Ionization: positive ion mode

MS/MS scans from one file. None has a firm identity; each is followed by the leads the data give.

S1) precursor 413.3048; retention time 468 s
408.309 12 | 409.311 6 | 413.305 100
Ion formula C27H41O3+; adduct and structure open. This scan alone may not settle the call.

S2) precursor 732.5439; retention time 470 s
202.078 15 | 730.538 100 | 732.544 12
Ion formula probably C40H77NO8P+. What was isolated is the M+2 isotope of that ion.

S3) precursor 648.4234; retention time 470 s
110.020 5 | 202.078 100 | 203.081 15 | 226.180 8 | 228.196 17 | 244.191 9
Tentatively the lipid PS 27:0 (C33H64NO10P, [M+H-H2O]+). This scan alone may not settle the call.
Annotated peaks: 226.180: C13H24NO2+; 228.196: C13H26NO2+; 244.191: C13H26NO3+

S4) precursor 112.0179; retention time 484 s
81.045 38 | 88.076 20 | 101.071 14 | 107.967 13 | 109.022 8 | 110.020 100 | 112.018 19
No formula scored well. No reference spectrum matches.

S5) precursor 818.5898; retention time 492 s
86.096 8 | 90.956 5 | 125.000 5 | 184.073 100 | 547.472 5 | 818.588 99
Likely the lipid PC 36:2;O2 (C44H84NO10P, [M+H]+).
Annotated peaks: 86.096: C5H12N+; 125.000: C2H6O4P+; 184.073: C5H15NO4P+; 547.472: C35H63O4+; 818.588: precursor

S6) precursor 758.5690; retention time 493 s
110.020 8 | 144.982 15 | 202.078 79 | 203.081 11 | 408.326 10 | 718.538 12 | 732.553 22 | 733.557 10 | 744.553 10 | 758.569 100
No formula scored well. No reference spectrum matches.

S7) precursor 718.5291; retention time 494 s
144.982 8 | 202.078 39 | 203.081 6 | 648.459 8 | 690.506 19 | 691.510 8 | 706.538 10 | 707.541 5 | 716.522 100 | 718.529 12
Likely the lipid PE 34:2 (C39H74NO8P, [M+H]+). What was isolated is the M+2 isotope of that ion.

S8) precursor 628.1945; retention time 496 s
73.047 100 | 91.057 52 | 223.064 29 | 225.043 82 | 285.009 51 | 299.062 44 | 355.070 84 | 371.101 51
Likely siloxane background ion.

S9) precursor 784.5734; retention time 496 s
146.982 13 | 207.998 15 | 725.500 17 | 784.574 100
Ion formula probably C42H82NNaO8P+. What was isolated is the M+2 isotope of that ion.

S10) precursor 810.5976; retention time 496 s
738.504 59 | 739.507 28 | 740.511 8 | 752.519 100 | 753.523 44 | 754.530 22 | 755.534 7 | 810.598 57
Likely the lipid PC 36:1 (C44H86NO8P, [M+Na]+). This scan alone may not settle the call.
Annotated peaks: 738.504: C39H74NNaO8P+ (loss of C5H12); 752.519: C40H76NNaO8P+ (loss of C4H10); 810.598: precursor

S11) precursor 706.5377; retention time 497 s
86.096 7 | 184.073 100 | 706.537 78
[M+H]+ of PC 30:0, C38H76NO8P.
Annotated peaks: 86.096: C5H12N+; 184.073: C5H15NO4P+; 706.537: precursor

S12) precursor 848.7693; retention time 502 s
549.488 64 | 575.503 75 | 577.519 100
Ion formula probably C53H102NO6+.
Annotated peaks: 549.488: C35H65O4+; 575.503: C37H67O4+; 577.519: C37H69O4+

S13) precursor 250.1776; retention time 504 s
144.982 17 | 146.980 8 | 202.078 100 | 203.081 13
Ion formula C13H25NNaO2+; adduct and structure open. Another ion of the same compound would help confirm this. Some main peaks are unassigned, so the spectrum may be mixed.

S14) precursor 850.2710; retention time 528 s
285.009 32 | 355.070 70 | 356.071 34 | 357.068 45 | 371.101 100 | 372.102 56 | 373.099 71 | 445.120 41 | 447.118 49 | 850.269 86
Likely siloxane background ion.

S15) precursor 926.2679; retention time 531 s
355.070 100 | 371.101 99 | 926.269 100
Likely siloxane background ion.

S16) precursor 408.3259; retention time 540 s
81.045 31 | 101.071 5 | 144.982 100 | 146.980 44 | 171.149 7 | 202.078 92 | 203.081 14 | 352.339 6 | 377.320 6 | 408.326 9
Fragments with one fitting formula: 171.149 C9H19N2O+, 81.045 C4H5N2+. No formula scored well. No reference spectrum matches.

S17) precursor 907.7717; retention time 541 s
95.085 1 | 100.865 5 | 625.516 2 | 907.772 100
Ion formula probably C57H104NaO6+.

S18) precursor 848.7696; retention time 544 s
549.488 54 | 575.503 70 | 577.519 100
Ion formula probably C53H102NO6+.
Annotated peaks: 549.488: C35H65O4+; 575.503: C37H67O4+; 577.519: C37H69O4+

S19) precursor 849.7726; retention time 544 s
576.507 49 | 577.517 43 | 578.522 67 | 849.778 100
Ion formula C53H102NO6+; adduct and structure open. What was isolated is the M+1 isotope of that ion.

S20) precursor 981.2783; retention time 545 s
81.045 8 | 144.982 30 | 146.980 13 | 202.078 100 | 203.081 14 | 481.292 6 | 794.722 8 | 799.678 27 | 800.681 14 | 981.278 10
Likely siloxane background ion. This scan alone may not settle the call.

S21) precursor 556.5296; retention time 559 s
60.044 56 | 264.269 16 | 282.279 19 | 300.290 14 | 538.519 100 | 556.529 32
Tentatively the lipid Cer 34:0;O3 (C34H69NO4, [M+H]+).
Annotated peaks: 60.044: C2H6NO+; 264.269: C18H34N+; 282.279: C18H36NO+; 300.290: C18H38NO2+; 538.519: C34H68NO3+ (loss of H2O); 556.529: precursor

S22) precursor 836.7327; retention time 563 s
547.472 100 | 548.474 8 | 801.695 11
Ion formula probably C51H98NO7+.
Annotated peaks: 547.472: C35H63O4+; 801.695: C51H93O6+ (loss of H2O + NH3)

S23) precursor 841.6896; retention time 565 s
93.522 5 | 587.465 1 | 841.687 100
Ion formula probably C51H94NaO7+. Another ion of the same compound would help confirm this.

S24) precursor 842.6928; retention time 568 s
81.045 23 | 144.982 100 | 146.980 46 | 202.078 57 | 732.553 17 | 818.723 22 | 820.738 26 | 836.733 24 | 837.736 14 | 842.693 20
Fragments with one fitting formula: 81.045 C4H5N2+. No formula scored well. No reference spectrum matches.

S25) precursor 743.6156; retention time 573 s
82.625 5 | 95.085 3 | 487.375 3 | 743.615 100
Ion formula C45H84NaO6+; adduct and structure open. Another ion of the same compound would help confirm this.
Annotated peaks: 95.085: C7H11+; 487.375: C29H52NaO4+; 743.615: precursor

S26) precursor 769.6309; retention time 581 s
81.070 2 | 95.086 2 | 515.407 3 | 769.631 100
Ion formula probably C47H86NaO6+.
Annotated peaks: 81.070: C6H9+; 95.086: C7H11+; 515.407: C31H56NaO4+; 769.631: precursor

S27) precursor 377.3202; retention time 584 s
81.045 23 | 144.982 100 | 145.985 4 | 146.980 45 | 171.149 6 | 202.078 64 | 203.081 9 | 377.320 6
Fragments with one fitting formula: 171.149 C9H19N2O+, 81.045 C4H5N2+. No formula scored well. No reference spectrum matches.

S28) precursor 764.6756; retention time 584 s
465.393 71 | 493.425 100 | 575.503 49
Ion C47H90NO6+, likely [M+NH4]+ of C47H86O6; structure open.
Annotated peaks: 465.393: C29H53O4+; 493.425: C31H57O4+; 575.503: C37H67O4+

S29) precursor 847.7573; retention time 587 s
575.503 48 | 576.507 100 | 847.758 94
Ion formula C53H100NO6+; adduct and structure open. What was isolated is the M+1 isotope of that ion.

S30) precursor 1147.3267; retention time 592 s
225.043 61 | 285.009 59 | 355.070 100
Likely siloxane background ion.

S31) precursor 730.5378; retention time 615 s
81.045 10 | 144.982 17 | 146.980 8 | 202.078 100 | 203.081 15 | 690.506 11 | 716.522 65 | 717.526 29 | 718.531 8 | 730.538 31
Ion C40H77NO8P+, likely [M+H]+ of C40H76NO8P; structure open. This scan alone may not settle the call.
Annotated peaks: 690.506: C37H73NO8P+ (loss of C3H4); 716.522: C39H75NO8P+ (loss of CH2); 730.538: precursor

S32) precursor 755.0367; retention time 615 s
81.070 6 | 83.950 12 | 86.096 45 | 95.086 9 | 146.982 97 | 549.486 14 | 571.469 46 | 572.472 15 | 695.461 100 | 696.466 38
Fragments with one fitting formula: 95.086 C7H11+, 86.096 C5H12N+, 81.070 C6H9+. No formula scored well. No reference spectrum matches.

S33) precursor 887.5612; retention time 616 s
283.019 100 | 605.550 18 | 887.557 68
Tentatively the lipid PI 36:1 (C45H85O13P, [M+Na]+).
Annotated peaks: 283.019: C6H13NaO9P+; 605.550: C39H73O4+; 887.557: precursor

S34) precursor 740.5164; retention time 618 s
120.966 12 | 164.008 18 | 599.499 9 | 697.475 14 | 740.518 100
Likely the lipid PE 34:1 (C39H76NO8P, [M+Na]+).
Annotated peaks: 164.008: C2H8NNaO4P+; 599.499: C37H68NaO4+; 740.518: precursor
